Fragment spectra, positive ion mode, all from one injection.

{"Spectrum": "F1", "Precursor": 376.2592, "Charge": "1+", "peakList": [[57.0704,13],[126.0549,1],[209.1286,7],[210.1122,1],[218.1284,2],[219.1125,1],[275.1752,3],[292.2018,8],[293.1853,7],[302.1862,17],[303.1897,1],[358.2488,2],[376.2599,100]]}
Likely CC(C)(C)C(=O)Nc1cc(NC(=O)C(C)(C)C)cc(NC(=O)C(C)(C)C)c1 (C21H33N3O3, [M+H]+). Likely class: Benzene and substituted derivatives. Retention time: 5.3 min.
Possible structures for C21H33N3O3 [M+H]+ (probability): 76% CC(C)(C)C(=O)Nc1cc(NC(=O)C(C)(C)C)cc(NC(=O)C(C)(C)C)c1 | 24% something else
Fragment ions: 57.0704 C4H9+ | 209.1286 C11H17N2O2+ (C10H17NO lost) | 210.1122 C11H16NO3+ (C10H18N2 lost) | 218.1284 C12H16N3O+ (C9H18O2 lost) | 219.1125 C12H15N2O2+ (C9H19NO lost) | 275.1752 C16H23N2O2+ (C5H11NO lost) | 292.2018 C16H26N3O2+ (C5H8O lost) | 293.1853 C16H25N2O3+ (C5H9N lost) | 302.1862 C17H24N3O2+ (C4H10O lost) | 358.2488 C21H32N3O2+ (H2O lost) | 376.2599 C21H34N3O3+ precursor

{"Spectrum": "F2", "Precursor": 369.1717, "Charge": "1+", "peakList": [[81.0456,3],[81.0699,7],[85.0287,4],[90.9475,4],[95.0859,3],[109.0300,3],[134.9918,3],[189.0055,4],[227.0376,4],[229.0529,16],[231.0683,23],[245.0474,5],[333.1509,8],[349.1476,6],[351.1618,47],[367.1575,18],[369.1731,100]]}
Reads as iron adduct ion (FeC18H33O4+). Retention time: 5.3 min.

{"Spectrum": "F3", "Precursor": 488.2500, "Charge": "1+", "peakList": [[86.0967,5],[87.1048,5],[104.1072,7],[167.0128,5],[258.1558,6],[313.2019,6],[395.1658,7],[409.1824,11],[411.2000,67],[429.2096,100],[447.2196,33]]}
Low-mass fragments fit 104.1072 C5H14NO+, 86.0967 C5H12N+. Retention time: 5.3 min.

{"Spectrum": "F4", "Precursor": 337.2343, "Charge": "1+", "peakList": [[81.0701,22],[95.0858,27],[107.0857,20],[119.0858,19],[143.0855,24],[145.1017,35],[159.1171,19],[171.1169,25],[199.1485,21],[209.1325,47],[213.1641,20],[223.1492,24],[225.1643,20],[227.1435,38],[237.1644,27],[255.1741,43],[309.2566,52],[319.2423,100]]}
Ion formula C18H34NaO4+; adduct and structure open. Another ion of the same compound would help confirm this. Retention time: 5.4 min.

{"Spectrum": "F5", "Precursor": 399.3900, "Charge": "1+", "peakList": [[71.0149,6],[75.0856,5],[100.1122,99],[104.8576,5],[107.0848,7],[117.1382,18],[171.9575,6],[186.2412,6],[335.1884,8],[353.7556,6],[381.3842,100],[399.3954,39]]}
Low-mass fragments fit 117.1382 C6H17N2+, 100.1122 C6H14N+. Retention time: 5.4 min.

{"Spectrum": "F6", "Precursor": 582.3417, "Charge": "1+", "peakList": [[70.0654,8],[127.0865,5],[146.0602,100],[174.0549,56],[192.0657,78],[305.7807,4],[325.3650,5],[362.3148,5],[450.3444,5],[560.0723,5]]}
Tentative composition C34H48NO7+. Retention time: 5.4 min.
Fragment ions: 70.0654 C4H8N+ | 146.0602 C9H8NO+ | 174.0549 C10H8NO2+ | 192.0657 C10H10NO3+

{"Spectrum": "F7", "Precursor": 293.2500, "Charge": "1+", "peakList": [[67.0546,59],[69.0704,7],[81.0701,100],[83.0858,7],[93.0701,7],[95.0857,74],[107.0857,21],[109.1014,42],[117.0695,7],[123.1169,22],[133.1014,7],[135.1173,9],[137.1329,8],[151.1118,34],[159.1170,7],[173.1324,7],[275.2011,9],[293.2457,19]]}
Tentative composition C19H33O2+. Retention time: 5.5 min.
Fragment ions: 67.0546 C5H7+ | 69.0704 C5H9+ | 81.0701 C6H9+ | 83.0858 C6H11+ | 93.0701 C7H9+ | 95.0857 C7H11+ (C12H22O2 lost) | 107.0857 C8H11+ (C11H22O2 lost) | 109.1014 C8H13+ (C11H20O2 lost) | 117.0695 C9H9+ (C10H24O2 lost) | 123.1169 C9H15+ (C10H18O2 lost) | 133.1014 C10H13+ (C9H20O2 lost) | 135.1173 C10H15+ (C9H18O2 lost) | 137.1329 C10H17+ (C9H16O2 lost) | 151.1118 C10H15O+ (C9H18O lost) | 159.1170 C12H15+ (C7H18O2 lost) | 293.2457 C19H33O2+ precursor

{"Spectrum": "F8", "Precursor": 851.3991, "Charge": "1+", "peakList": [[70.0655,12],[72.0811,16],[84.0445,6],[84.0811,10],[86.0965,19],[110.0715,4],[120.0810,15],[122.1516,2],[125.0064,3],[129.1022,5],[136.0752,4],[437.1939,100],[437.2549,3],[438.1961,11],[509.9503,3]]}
Low-mass fragments fit 120.0810 C8H10N+, 86.0965 C5H12N+, 84.0811 C5H10N+, 84.0445 C4H6NO+, 72.0811 C4H10N+, 70.0655 C4H8N+. Often a marker: 86.0965 (leucine or isoleucine immonium); isomers are possible. Retention time: 5.5 min.

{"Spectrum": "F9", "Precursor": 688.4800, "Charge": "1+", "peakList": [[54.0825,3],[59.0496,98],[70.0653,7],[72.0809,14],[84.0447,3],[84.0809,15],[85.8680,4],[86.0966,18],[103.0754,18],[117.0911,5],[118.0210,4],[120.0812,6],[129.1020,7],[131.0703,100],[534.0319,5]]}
Formula candidates: C40H66NO8+ 0.23. Low-mass fragments fit 131.0703 C6H11O3+, 120.0812 C8H10N+, 117.0911 C6H13O2+, 103.0754 C5H11O2+, 86.0966 C5H12N+, 84.0809 C5H10N+, 72.0809 C4H10N+, 70.0653 C4H8N+, 59.0496 C3H7O+. Often a marker: 86.0966 (leucine or isoleucine immonium); isomers are possible. Retention time: 5.5 min.

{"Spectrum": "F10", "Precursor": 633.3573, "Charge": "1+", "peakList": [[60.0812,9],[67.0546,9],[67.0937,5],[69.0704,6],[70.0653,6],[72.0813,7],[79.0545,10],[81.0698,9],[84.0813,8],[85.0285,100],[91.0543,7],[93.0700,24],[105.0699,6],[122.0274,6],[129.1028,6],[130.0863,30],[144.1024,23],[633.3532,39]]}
Formula candidates: C34H53N2O7S+ 0.10. Low-mass fragments fit 144.1024 C7H14NO2+, 130.0863 C6H12NO2+, 129.1028 C6H13N2O+, 105.0699 C8H9+, 93.0700 C7H9+, 91.0543 C7H7+, 85.0285 C4H5O2+, 84.0813 C5H10N+, 81.0698 C6H9+, 79.0545 C6H7+, 72.0813 C4H10N+, 70.0653 C4H8N+, 69.0704 C5H9+, 67.0546 C5H7+, 60.0812 C3H10N+. Often a marker: 85.0285 (the acylcarnitine marker); isomers are possible. Retention time: 5.6 min.

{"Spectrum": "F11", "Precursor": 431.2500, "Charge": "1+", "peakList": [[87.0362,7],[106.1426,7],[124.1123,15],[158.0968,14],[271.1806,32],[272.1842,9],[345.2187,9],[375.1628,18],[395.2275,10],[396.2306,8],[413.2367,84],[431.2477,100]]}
Tentative composition C28H32FN2O+. A better scan would help confirm this. Retention time: 5.6 min.

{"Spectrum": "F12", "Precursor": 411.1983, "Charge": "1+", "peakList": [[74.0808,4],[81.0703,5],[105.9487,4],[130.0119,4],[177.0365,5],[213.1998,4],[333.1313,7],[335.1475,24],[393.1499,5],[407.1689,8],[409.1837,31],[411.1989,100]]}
Formula candidates: C19H32NaO8+ 0.33; C25H31O3S+ 0.18. Low-mass fragments fit 81.0703 C6H9+. Retention time: 5.7 min.

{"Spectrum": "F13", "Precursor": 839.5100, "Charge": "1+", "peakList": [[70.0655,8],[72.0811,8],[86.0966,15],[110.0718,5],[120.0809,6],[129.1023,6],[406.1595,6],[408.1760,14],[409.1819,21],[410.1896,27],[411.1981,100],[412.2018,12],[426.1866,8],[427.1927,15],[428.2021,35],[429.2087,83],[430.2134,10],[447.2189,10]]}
Low-mass fragments fit 129.1023 C6H13N2O+, 120.0809 C8H10N+, 86.0966 C5H12N+, 72.0811 C4H10N+, 70.0655 C4H8N+. Retention time: 5.7 min.

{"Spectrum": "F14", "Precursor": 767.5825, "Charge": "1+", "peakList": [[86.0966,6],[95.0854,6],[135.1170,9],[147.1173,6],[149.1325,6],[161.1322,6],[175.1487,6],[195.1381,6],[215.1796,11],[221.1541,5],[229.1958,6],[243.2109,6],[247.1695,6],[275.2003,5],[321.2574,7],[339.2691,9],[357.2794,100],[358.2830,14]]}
Tentatively CC(CCC(=O)OC1CCC2(C)C(CCC3C2CC(O)C2(C)C(C(C)CCC(=O)O)CCC32)C1)C1CCC2C3CCC4CC(O)CCC4(C)C3CC(O)C12C or a related isomer (C48H78O7, [M+H]+). Likely class: Steroids and steroid derivatives. Retention time: 5.7 min.
Fragment ions: 95.0854 C7H11+ | 135.1170 C10H15+ | 147.1173 C11H15+ | 149.1325 C11H17+ | 161.1322 C12H17+ | 175.1487 C13H19+ | 195.1381 C12H19O2+ | 215.1796 C16H23+ | 221.1541 C14H21O2+ | 229.1958 C17H25+ | 243.2109 C18H27+ | 247.1695 C16H23O2+ | 275.2003 C18H27O2+ | 321.2574 C24H33+ | 339.2691 C24H35O+ | 357.2794 C24H37O2+

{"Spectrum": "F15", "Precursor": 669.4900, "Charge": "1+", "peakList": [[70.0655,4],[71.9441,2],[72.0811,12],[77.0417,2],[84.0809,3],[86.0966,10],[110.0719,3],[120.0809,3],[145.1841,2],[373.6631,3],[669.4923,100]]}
Low-mass fragments fit 120.0809 C8H10N+, 86.0966 C5H12N+, 84.0809 C5H10N+, 72.0811 C4H10N+, 70.0655 C4H8N+. Often a marker: 120.0809 (phenylalanine immonium), 86.0966 (leucine or isoleucine immonium), 84.0809 (lysine or pipecolate immonium); isomers are possible. Retention time: 5.7 min.

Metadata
Organism or sample type: Mus musculus
Acquired on: Q Exactive
Study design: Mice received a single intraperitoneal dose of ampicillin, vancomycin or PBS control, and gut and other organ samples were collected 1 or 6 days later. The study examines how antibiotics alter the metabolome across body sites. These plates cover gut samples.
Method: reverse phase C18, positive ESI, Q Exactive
Extract: methanol-water (1:1)
Study: ABX 3D Mouse Plates 1-16
MassIVE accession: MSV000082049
